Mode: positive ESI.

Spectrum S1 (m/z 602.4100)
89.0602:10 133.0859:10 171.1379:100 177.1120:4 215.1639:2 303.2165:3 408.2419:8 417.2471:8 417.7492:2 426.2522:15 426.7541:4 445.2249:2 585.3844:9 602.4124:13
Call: Small ions: 89.0602 C4H9O2+. No formula scored well. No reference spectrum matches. RT = 352 s

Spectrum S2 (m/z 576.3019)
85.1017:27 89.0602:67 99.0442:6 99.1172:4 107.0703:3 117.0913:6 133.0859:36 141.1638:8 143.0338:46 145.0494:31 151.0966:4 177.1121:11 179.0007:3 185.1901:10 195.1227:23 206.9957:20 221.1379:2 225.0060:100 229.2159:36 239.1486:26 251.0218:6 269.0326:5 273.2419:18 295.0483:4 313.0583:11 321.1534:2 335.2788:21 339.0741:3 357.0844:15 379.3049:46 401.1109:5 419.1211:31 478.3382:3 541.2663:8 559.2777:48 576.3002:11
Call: Small ions: 141.1638 C10H21+, 117.0913 C6H13O2+, 99.0442 C5H7O2+, 89.0602 C4H9O2+, 85.1017 C6H13+. Commonly read as 89.0602 (polyethylene glycol unit), though other structures fit. No formula scored well. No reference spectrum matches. RT = 350 s

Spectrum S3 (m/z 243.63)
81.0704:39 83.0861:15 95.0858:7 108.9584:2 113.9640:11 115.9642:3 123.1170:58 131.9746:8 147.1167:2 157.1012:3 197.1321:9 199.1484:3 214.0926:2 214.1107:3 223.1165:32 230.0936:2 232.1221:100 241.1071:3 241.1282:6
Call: No formula scored well. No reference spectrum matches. RT = 351 s

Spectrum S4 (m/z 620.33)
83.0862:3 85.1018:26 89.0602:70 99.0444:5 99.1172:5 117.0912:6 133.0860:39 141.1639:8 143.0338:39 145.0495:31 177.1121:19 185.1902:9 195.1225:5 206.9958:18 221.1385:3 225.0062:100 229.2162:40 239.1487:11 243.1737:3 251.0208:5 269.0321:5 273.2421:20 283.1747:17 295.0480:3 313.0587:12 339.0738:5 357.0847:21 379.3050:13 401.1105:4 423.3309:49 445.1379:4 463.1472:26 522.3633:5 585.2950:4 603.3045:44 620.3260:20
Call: Small ions: 141.1639 C10H21+, 117.0912 C6H13O2+, 89.0602 C4H9O2+, 85.1018 C6H13+. Commonly read as 89.0602 (polyethylene glycol unit), though other structures fit. No formula scored well. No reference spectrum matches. RT = 355 s

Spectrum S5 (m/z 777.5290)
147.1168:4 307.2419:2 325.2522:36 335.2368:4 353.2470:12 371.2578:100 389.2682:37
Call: No formula scored well. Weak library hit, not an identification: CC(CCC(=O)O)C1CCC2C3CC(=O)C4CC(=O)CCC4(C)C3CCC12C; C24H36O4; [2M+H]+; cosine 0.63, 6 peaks. RT = 350 s

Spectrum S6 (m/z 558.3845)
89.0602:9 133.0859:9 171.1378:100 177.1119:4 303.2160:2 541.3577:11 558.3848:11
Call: Small ions: 89.0602 C4H9O2+. No formula scored well. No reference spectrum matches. RT = 352 s

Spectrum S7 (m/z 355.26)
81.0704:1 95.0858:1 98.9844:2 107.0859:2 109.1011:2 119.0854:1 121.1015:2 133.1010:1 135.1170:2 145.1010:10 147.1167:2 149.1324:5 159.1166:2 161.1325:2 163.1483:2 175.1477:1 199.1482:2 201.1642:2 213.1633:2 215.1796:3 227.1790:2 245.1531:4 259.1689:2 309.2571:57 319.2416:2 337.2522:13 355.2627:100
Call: Small ions: 149.1324 C11H17+, 145.1010 C11H13+. No formula scored well. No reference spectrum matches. RT = 347 s

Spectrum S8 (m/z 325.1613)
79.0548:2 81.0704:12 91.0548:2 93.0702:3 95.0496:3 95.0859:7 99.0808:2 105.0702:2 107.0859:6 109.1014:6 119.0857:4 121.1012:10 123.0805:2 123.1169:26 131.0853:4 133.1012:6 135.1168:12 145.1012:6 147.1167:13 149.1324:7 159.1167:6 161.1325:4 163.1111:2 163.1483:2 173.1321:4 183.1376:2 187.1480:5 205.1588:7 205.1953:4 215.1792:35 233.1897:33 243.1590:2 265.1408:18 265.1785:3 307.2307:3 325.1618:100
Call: Small ions: 173.1321 C13H17+, 163.1483 C12H19+, 161.1325 C12H17+, 159.1167 C12H15+, 149.1324 C11H17+, 147.1167 C11H15+, 145.1012 C11H13+, 135.1168 C10H15+, 131.0853 C10H11+, 123.1169 C9H15+, 121.1012 C9H13+, 119.0857 C9H11+, 109.1014 C8H13+, 107.0859 C8H11+, 105.0702 C8H9+, 99.0808 C6H11O+, 95.0859 C7H11+, 95.0496 C6H7O+, 93.0702 C7H9+, 81.0704 C6H9+, 79.0548 C6H7+. No formula scored well. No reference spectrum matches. RT = 348 s

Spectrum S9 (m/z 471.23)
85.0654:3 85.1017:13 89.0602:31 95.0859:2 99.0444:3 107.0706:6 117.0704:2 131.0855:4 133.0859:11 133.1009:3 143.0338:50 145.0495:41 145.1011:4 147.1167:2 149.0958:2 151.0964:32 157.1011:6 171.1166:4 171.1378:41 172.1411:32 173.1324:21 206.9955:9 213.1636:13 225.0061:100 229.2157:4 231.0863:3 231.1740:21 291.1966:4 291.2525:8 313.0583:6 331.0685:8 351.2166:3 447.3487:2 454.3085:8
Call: Small ions: 173.1324 C13H17+, 157.1011 C12H13+, 107.0706 C4H11O3+, 89.0602 C4H9O2+, 85.1017 C6H13+. Commonly read as 89.0602 (polyethylene glycol unit), though other structures fit. No formula scored well. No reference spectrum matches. RT = 348 s

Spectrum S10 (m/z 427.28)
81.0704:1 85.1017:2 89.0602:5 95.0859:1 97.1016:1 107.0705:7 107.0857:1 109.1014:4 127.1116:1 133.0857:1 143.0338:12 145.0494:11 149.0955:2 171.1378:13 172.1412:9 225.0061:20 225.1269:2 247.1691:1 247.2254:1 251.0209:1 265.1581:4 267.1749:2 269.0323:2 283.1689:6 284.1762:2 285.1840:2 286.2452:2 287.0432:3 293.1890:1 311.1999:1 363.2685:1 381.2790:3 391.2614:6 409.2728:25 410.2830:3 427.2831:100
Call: Small ions: 109.1014 C8H13+, 107.0705 C4H11O3+, 89.0602 C4H9O2+, 85.1017 C6H13+. Commonly read as 89.0602 (polyethylene glycol unit), though other structures fit. No formula scored well. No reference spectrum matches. RT = 347 s

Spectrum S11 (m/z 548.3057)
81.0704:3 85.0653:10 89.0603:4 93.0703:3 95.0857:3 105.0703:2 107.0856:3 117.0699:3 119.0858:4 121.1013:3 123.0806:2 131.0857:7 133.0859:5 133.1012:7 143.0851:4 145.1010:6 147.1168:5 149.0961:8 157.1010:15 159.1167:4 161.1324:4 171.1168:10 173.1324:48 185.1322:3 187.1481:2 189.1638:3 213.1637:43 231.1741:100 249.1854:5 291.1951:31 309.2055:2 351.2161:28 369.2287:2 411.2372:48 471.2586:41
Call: Small ions: 173.1324 C13H17+, 171.1168 C13H15+, 157.1010 C12H13+, 145.1010 C11H13+, 131.0857 C10H11+, 85.0653 C5H9O+. No formula scored well. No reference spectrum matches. RT = 349 s

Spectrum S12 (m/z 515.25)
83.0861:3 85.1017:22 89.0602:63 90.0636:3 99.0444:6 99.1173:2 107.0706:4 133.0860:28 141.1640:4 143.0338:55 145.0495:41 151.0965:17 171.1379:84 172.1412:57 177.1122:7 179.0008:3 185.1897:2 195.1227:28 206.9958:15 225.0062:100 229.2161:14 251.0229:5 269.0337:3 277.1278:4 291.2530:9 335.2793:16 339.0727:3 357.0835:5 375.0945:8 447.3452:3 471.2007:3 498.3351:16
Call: Small ions: 99.0444 C5H7O2+, 89.0602 C4H9O2+, 85.1017 C6H13+. Commonly read as 89.0602 (polyethylene glycol unit), though other structures fit. No formula scored well. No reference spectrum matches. RT = 349 s

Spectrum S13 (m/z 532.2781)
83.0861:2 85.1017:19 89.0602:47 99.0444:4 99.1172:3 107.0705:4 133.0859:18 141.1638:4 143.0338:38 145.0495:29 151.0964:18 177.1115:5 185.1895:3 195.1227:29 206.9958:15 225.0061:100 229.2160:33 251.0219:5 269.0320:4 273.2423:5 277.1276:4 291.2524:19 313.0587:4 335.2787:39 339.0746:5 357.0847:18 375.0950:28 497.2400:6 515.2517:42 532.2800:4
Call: Small ions: 89.0602 C4H9O2+, 85.1017 C6H13+. Commonly read as 89.0602 (polyethylene glycol unit), though other structures fit. No formula scored well. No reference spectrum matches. RT = 349 s

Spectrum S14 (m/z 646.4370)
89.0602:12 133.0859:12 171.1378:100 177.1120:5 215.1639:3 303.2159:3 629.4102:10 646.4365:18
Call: Small ions: 89.0602 C4H9O2+. No formula scored well. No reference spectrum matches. RT = 347 s

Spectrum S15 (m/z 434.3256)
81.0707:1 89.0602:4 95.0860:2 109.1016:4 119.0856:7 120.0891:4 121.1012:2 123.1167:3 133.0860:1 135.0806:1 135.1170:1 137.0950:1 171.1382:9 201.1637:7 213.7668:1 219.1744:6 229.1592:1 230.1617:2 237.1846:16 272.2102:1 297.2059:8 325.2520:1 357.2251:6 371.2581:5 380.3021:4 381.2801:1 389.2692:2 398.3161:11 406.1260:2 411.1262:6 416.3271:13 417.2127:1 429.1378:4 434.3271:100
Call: Small ions: 171.1382 C10H19O2+, 135.1170 C10H15+, 135.0806 C9H11O+, 123.1167 C9H15+, 121.1012 C9H13+, 119.0856 C9H11+, 109.1016 C8H13+, 95.0860 C7H11+, 89.0602 C4H9O2+, 81.0707 C6H9+. Commonly read as 89.0602 (polyethylene glycol unit), though other structures fit. No formula scored well. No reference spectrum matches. RT = 350 s

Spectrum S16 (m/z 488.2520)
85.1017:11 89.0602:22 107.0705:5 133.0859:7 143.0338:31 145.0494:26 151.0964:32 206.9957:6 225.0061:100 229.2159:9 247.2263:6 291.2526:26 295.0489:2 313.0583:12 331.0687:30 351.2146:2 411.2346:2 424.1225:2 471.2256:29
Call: Small ions: 107.0705 C4H11O3+, 89.0602 C4H9O2+, 85.1017 C6H13+. Commonly read as 89.0602 (polyethylene glycol unit), though other structures fit. No formula scored well. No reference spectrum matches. RT = 347 s

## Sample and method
Sample origin: Homo sapiens
Instrument: Q Exactive
Study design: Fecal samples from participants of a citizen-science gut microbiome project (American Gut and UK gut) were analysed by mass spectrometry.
Material: feces
Method: Q Exactive
Title: AMG SeedGrant
